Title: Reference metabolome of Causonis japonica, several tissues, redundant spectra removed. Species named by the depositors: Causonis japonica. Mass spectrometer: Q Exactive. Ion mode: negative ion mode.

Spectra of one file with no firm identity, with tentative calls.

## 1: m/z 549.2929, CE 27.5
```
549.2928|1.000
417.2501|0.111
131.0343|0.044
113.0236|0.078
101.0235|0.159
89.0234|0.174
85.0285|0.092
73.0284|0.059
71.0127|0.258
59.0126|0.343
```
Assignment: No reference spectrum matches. Tentative formulas, best first: C27H41N4O8- (93% of fragment height). Precursor loses C5H8O4 to 417.2501.

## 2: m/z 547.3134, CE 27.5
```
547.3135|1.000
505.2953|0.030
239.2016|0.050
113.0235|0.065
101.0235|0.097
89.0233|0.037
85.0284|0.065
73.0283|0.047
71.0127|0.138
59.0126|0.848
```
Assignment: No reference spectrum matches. Tentative formulas, best first: C28H43N4O7- (90% of fragment height).

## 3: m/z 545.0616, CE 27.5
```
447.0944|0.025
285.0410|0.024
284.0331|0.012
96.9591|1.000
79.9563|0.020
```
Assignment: Likely inorganic or metal-containing ion.

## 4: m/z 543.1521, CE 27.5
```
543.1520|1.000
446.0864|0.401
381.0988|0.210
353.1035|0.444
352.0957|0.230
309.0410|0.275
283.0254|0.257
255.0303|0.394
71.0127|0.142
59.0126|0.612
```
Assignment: Ion C27H27O12-, likely [M-H]- of C27H28O12; structure open.
Peak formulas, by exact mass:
- 543.1520 = precursor
- 446.0864 = C21H18O11-•
- 381.0988 = C21H17O7-
- 353.1035 = C20H17O6-
- 352.0957 = C20H16O6-•
- 309.0410 = C17H9O6-

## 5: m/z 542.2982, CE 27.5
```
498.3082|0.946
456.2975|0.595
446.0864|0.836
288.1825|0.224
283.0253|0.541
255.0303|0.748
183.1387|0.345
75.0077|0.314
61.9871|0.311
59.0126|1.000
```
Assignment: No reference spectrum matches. No formula scored well. Precursor loses CO2 to 498.3082, C3H2O3 to 456.2975.

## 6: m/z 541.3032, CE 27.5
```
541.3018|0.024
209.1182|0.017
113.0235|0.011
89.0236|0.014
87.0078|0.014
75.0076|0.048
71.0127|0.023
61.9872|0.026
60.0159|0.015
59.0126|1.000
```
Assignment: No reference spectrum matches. Tentative formulas, best first: C29H41N4O6- (87% of fragment height).

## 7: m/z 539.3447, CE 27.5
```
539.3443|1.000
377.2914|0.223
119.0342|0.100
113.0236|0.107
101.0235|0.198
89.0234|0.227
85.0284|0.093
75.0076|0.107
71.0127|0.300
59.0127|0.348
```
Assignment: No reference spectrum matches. Tentative formulas, best first: C27H47N4O7- (91% of fragment height). Precursor loses C6H10O5 to 377.2914.

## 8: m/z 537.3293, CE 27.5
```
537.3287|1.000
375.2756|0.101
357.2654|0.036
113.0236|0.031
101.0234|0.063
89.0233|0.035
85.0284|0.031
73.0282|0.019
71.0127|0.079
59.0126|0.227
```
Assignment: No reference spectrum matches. Tentative formulas, best first: C27H45N4O7- (90% of fragment height). Precursor loses C6H12O6 to 357.2654.
